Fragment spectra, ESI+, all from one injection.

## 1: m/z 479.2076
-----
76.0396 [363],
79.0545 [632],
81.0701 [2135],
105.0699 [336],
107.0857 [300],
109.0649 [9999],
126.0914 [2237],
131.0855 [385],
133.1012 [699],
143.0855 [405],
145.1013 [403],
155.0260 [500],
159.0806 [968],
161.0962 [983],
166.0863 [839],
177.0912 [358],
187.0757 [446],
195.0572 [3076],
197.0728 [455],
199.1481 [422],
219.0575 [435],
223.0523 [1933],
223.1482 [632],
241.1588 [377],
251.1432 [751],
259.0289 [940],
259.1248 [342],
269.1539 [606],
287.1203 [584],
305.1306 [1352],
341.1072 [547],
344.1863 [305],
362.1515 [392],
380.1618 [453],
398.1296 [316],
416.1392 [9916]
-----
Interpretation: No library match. No formula scored well. By mass alone: 166.0863 C9H12NO2+, 126.0914 C7H12NO+, 109.0649 C7H9O+, 81.0701 C6H9+, 79.0545 C6H7+. Eluted at 8.7 min.

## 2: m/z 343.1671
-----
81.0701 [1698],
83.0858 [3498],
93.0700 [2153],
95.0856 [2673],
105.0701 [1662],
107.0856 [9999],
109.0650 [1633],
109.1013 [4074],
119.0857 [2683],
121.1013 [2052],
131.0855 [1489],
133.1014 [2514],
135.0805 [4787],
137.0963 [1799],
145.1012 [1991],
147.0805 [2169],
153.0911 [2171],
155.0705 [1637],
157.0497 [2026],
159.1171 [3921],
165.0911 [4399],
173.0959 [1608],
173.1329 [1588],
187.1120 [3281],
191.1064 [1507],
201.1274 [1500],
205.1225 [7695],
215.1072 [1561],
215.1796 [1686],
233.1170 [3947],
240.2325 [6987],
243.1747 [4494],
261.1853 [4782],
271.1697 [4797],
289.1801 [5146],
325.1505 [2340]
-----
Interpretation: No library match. No formula scored well. By mass alone: 173.1329 C13H17+, 165.0911 C10H13O2+, 159.1171 C12H15+, 157.0497 C7H9O4+, 155.0705 C8H11O3+, 153.0911 C9H13O2+, 145.1012 C11H13+, 137.0963 C9H13O+, 135.0805 C9H11O+, 131.0855 C10H11+, 119.0857 C9H11+, 109.1013 C8H13+, 109.0650 C7H9O+, 107.0856 C8H11+, 105.0701 C8H9+, 95.0856 C7H11+, 93.0700 C7H9+, 83.0858 C6H11+, 81.0701 C6H9+. Eluted at 8.6 min.

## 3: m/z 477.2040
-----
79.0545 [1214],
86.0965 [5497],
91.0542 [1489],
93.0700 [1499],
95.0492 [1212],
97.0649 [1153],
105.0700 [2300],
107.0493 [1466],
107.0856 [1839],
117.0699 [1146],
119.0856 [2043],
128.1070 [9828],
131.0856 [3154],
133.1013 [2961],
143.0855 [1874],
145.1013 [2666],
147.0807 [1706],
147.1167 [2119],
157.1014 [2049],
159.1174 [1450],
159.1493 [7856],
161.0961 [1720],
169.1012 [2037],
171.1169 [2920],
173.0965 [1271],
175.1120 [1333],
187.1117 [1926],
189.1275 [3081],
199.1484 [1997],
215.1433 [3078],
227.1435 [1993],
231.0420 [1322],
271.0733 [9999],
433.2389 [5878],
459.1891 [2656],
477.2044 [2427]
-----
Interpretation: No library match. No formula scored well. By mass alone: 171.1169 C13H15+, 169.1012 C13H13+, 159.1493 C8H19N2O+, 157.1014 C12H13+, 147.1167 C11H15+, 145.1013 C11H13+, 143.0855 C11H11+, 131.0856 C10H11+, 128.1070 C7H14NO+, 119.0856 C9H11+, 117.0699 C9H9+, 107.0856 C8H11+, 107.0493 C7H7O+, 105.0700 C8H9+, 97.0649 C6H9O+, 95.0492 C6H7O+, 93.0700 C7H9+, 91.0542 C7H7+, 86.0965 C5H12N+, 79.0545 C6H7+. Eluted at 8.8 min.

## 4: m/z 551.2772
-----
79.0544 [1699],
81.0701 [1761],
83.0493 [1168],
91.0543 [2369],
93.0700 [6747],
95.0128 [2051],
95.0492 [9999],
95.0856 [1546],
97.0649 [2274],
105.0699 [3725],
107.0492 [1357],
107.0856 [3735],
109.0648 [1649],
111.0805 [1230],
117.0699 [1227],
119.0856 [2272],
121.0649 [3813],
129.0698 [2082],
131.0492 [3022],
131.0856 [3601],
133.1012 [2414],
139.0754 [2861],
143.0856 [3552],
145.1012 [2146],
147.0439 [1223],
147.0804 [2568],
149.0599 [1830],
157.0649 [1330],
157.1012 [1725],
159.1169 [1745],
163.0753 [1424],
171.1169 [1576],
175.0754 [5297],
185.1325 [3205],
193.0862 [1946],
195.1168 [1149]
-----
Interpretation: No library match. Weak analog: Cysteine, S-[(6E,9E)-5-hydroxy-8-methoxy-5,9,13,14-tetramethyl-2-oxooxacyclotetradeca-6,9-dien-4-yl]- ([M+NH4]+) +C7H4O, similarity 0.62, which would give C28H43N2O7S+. Formula candidates: C29H44O8P+ 0.37. By mass alone: 171.1169 C13H15+, 159.1169 C12H15+, 157.1012 C12H13+, 145.1012 C11H13+, 143.0856 C11H11+, 139.0754 C8H11O2+, 131.0856 C10H11+, 129.0698 C10H9+, 121.0649 C8H9O+, 119.0856 C9H11+, 117.0699 C9H9+, 111.0805 C7H11O+, 109.0648 C7H9O+, 107.0856 C8H11+, 107.0492 C7H7O+, 105.0699 C8H9+, 97.0649 C6H9O+, 95.0856 C7H11+, 95.0492 C6H7O+, 95.0128 C5H3O2+, 93.0700 C7H9+, 91.0543 C7H7+, 83.0493 C5H7O+, 81.0701 C6H9+, 79.0544 C6H7+. Eluted at 8.7 min.

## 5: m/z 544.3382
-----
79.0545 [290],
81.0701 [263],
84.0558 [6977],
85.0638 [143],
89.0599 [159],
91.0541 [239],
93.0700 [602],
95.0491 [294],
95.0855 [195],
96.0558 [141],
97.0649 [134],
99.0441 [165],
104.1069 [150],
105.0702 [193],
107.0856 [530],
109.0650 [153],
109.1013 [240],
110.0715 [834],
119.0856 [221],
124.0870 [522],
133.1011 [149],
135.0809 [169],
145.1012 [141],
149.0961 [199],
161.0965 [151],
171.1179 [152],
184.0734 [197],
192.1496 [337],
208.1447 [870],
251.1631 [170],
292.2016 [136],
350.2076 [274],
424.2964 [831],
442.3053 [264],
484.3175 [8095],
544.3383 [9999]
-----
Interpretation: Ion C30H46N3O6+, likely [M+H]+ of C30H45N3O6; structure open. Eluted at 8.6 min.
Annotated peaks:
- 544.3383 = precursor
- 484.3175 = C28H42N3O4+ loss of C2H4O2
- 424.2964 = C26H38N3O2+
- 208.1447 = C11H18N3O+
- 192.1496 = C11H18N3+
- 124.0870 = C6H10N3+
- 110.0715 = C5H8N3+
- 107.0856 = C8H11+
- 93.0700 = C7H9+
- 84.0558 = C3H6N3+

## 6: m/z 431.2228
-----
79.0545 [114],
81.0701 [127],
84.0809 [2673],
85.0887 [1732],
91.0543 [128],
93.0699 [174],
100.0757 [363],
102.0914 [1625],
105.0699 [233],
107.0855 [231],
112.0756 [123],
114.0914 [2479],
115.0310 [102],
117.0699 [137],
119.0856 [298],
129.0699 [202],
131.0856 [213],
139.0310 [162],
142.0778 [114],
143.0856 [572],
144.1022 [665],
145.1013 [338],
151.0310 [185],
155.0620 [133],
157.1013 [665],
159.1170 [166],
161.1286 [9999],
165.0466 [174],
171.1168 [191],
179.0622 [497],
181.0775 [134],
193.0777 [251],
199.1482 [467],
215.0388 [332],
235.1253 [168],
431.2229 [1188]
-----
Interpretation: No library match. Formula candidates: C22H37Cl2N2O2+ 0.09. By mass alone: 161.1286 C7H17N2O2+, 157.1013 C12H13+, 144.1022 C7H14NO2+, 143.0856 C11H11+, 114.0914 C6H12NO+, 102.0914 C5H12NO+, 84.0809 C5H10N+. Eluted at 8.7 min.

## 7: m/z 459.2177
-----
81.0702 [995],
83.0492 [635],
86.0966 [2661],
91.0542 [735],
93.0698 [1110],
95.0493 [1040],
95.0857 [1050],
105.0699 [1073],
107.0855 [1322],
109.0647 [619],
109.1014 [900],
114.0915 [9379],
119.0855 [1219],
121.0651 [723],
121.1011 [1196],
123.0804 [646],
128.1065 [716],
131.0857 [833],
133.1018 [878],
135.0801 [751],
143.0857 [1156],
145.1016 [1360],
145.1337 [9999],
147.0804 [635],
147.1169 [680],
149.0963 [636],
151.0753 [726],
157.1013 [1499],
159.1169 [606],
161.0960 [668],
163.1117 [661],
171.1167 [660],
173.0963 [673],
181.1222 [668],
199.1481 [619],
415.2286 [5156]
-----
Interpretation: Ion formula probably C23H37Cl2N2O3+. Eluted at 8.6 min.
Annotated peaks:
- 415.2286 = C22H37Cl2N2O+ loss of CO2
- 199.1481 = C15H19+
- 181.1222 = C11H17O2+
- 173.0963 = C12H13O+
- 171.1167 = C13H15+
- 163.1117 = C11H15O+
- 161.0960 = C11H13O+
- 159.1169 = C12H15+
- 157.1013 = C12H13+
- 151.0753 = C9H11O2+
- 149.0963 = C10H13O+
- 147.1169 = C11H15+
- 147.0804 = C10H11O+
- 145.1337 = C7H17N2O+
- 145.1016 = C11H13+
- 143.0857 = C11H11+
- 135.0801 = C9H11O+
- 131.0857 = C10H11+
- 128.1065 = C7H14NO+
- 123.0804 = C8H11O+
- 121.0651 = C8H9O+
- 119.0855 = C9H11+
- 114.0915 = C6H12NO+
- 109.1014 = C8H13+
- 109.0647 = C7H9O+
- 107.0855 = C8H11+
- 105.0699 = C8H9+
- 95.0857 = C7H11+
- 95.0493 = C6H7O+
- 93.0698 = C7H9+
- 91.0542 = C7H7+
- 86.0966 = C5H12N+
- 83.0492 = C5H7O+
- 81.0702 = C6H9+

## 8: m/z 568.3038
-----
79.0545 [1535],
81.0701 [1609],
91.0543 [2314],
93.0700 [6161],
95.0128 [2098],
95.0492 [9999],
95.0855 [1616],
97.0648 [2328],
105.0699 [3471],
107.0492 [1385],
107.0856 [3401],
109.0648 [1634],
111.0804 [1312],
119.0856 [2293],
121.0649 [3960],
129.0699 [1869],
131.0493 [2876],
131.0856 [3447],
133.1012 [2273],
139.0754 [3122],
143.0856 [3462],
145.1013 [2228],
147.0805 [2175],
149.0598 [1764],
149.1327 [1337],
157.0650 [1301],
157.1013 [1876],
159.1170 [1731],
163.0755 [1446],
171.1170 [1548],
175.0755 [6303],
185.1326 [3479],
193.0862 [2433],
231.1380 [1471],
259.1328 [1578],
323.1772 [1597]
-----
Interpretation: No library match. Formula candidates: C29H47NO8P+ 0.50. By mass alone: 171.1170 C13H15+, 159.1170 C12H15+, 157.1013 C12H13+, 149.1327 C11H17+, 145.1013 C11H13+, 143.0856 C11H11+, 139.0754 C8H11O2+, 131.0856 C10H11+, 129.0699 C10H9+, 121.0649 C8H9O+, 119.0856 C9H11+, 111.0804 C7H11O+, 109.0648 C7H9O+, 107.0856 C8H11+, 107.0492 C7H7O+, 105.0699 C8H9+, 97.0648 C6H9O+, 95.0855 C7H11+, 95.0492 C6H7O+, 95.0128 C5H3O2+, 93.0700 C7H9+, 91.0543 C7H7+, 81.0701 C6H9+, 79.0545 C6H7+. Eluted at 8.7 min.

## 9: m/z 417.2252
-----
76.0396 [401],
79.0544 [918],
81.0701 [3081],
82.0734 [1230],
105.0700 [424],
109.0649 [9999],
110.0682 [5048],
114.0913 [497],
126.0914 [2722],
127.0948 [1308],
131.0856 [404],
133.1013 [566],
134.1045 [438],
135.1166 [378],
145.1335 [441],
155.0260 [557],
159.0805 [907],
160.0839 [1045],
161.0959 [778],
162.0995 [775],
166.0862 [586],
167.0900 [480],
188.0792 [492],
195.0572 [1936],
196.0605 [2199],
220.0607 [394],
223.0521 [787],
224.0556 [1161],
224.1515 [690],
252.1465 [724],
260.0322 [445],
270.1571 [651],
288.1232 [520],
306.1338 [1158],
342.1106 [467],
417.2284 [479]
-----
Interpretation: Ion formula probably C22H34NaO6+. This ion alone may not settle the call. Some main peaks are unassigned, so the spectrum may be mixed. Eluted at 8.8 min.

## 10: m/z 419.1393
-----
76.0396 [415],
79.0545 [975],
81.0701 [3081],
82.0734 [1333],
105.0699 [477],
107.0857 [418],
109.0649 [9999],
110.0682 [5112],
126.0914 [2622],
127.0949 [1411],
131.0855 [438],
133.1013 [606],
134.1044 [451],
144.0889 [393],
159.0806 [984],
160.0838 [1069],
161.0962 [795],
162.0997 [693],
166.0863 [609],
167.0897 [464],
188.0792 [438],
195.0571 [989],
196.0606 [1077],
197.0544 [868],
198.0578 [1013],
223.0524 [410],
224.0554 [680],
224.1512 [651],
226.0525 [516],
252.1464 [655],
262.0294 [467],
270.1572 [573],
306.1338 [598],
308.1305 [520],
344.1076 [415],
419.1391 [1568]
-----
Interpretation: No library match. No formula scored well. By mass alone: 166.0863 C9H12NO2+, 126.0914 C7H12NO+, 109.0649 C7H9O+, 81.0701 C6H9+, 79.0545 C6H7+. Eluted at 8.8 min.

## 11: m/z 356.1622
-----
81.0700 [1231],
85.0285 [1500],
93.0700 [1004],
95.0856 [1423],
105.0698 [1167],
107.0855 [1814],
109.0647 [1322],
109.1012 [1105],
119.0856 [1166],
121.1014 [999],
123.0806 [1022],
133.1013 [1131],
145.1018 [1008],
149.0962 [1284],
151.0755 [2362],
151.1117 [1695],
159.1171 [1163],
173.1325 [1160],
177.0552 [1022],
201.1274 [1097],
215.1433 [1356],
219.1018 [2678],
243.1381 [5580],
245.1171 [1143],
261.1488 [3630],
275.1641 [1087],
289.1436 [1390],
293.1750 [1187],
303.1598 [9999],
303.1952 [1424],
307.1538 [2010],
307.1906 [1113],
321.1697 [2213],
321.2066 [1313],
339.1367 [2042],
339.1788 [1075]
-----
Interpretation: Probably not a sample metabolite as such: calcium adduct ion, CaC15H28N2O5+. Eluted at 8.8 min.

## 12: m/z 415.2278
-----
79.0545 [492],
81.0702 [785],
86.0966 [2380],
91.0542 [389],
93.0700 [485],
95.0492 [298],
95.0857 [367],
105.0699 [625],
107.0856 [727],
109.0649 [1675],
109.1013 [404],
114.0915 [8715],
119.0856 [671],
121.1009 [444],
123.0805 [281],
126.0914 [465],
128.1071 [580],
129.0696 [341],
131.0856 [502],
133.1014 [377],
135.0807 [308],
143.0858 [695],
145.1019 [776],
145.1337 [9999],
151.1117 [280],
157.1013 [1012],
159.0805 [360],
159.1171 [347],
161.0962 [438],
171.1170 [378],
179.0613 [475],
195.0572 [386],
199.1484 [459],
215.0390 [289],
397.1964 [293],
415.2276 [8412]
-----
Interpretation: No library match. No formula scored well. By mass alone: 157.1013 C12H13+, 145.1337 C7H17N2O+, 143.0858 C11H11+, 131.0856 C10H11+, 128.1071 C7H14NO+, 119.0856 C9H11+, 114.0915 C6H12NO+, 109.0649 C7H9O+, 107.0856 C8H11+, 105.0699 C8H9+, 86.0966 C5H12N+, 81.0702 C6H9+. Eluted at 8.7 min.

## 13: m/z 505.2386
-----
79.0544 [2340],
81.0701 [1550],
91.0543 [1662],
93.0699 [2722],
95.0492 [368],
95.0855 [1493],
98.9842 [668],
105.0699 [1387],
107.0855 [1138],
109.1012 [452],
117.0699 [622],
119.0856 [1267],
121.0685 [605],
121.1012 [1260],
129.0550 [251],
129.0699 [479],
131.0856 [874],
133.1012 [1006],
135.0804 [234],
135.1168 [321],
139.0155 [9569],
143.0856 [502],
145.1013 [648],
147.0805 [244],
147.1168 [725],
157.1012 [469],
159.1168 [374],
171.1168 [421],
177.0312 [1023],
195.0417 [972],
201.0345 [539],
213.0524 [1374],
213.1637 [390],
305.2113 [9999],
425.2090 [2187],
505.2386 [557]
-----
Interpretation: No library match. No formula scored well. By mass alone: 147.1168 C11H15+, 145.1013 C11H13+, 143.0856 C11H11+, 131.0856 C10H11+, 119.0856 C9H11+, 117.0699 C9H9+, 107.0855 C8H11+, 105.0699 C8H9+, 95.0855 C7H11+, 93.0699 C7H9+, 91.0543 C7H7+, 81.0701 C6H9+, 79.0544 C6H7+. Eluted at 8.6 min.

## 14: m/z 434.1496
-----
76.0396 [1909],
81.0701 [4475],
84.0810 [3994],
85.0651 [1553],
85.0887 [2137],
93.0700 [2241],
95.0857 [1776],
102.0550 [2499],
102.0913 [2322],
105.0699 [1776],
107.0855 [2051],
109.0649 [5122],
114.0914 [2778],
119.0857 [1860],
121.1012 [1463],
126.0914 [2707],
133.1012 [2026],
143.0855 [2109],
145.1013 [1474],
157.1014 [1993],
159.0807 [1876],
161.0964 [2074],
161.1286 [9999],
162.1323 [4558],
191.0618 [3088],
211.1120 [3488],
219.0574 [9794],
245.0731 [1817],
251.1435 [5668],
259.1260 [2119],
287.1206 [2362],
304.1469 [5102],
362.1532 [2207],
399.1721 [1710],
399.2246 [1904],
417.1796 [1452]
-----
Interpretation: Ion formula probably C20H30Cl2NO5+. This ion alone may not settle the call. Eluted at 8.7 min.
Annotated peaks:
- 304.1469 = C18H23ClNO+
- 287.1206 = C18H20ClO+
- 251.1435 = C18H19O+
- 245.0731 = C12H17Cl2N+•
- 219.0574 = C13H12ClO+
- 211.1120 = C15H15O+
- 191.0618 = C12H12Cl+
- 161.0964 = C11H13O+
- 159.0807 = C11H11O+
- 157.1014 = C12H13+
- 145.1013 = C11H13+
- 143.0855 = C11H11+
- 126.0914 = C7H12NO+
- 119.0857 = C9H11+
- 114.0914 = C6H12NO+
- 109.0649 = C7H9O+
- 107.0855 = C8H11+
- 105.0699 = C8H9+
- 102.0913 = C5H12NO+
- 102.0550 = C4H8NO2+
- 95.0857 = C7H11+
- 93.0700 = C7H9+
- 85.0651 = C5H9O+
- 84.0810 = C5H10N+
- 81.0701 = C6H9+
- 76.0396 = C2H6NO2+

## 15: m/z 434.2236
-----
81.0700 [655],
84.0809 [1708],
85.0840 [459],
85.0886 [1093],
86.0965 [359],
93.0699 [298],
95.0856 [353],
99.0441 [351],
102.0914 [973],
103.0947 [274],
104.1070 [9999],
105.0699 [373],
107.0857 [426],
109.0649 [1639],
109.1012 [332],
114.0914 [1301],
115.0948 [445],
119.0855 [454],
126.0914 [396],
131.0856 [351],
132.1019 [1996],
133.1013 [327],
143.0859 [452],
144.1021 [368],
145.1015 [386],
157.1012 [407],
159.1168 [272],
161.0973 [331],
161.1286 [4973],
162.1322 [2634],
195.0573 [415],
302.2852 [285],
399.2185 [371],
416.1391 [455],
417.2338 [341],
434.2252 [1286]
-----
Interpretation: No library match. No formula scored well. By mass alone: 161.1286 C7H17N2O2+, 132.1019 C6H14NO2+, 114.0914 C6H12NO+, 109.0649 C7H9O+, 104.1070 C5H14NO+, 102.0914 C5H12NO+, 84.0809 C5H10N+, 81.0700 C6H9+. Eluted at 8.7 min.

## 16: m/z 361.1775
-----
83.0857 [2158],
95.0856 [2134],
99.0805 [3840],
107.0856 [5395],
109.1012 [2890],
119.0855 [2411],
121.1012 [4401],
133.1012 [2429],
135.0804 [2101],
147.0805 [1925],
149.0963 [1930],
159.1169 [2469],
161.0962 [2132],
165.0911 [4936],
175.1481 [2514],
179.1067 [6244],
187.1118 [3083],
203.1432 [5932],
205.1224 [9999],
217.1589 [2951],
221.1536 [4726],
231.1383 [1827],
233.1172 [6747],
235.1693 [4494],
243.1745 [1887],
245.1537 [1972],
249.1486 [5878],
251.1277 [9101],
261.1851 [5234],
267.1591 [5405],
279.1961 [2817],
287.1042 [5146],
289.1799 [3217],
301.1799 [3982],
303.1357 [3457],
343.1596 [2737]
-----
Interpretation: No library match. Formula candidates: C17H30O6P+ 0.61. If right, neutral C17H29O6P, [M+H]+. Assuming C17H30O6P+: fragments: 303.1357 C14H24O5P+, 287.1042 C13H20O5P+, 279.1961 C17H27O3+, 261.1851 C17H25O2+, 249.1486 C15H21O3+, 245.1537 C16H21O2+, 235.1693 C15H23O2+, 233.1172 C14H17O3+, 231.1383 C15H19O2+, 221.1536 C14H21O2+, 217.1589 C15H21O+, 205.1224 C13H17O2+, 203.1432 C14H19O+, 187.1118 C13H15O+, 179.1067 C11H15O2+, 175.1481 C13H19+, 165.0911 C10H13O2+, 161.0962 C11H13O+, 159.1169 C12H15+, 149.0963 C10H13O+, 147.0805 C10H11O+, 135.0804 C9H11O+, 119.0855 C9H11+, 109.1012 C8H13+, 107.0856 C8H11+, 99.0805 C6H11O+, 95.0856 C7H11+, 83.0857 C6H11+. Eluted at 8.7 min.

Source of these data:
Source given for the study: Ocean Environmental Samples
Mass spectrometer: Q Exactive
Study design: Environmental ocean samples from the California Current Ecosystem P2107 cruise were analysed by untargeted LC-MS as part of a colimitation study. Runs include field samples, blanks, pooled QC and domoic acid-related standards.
Sample metadata: method: Q Exactive
Dataset: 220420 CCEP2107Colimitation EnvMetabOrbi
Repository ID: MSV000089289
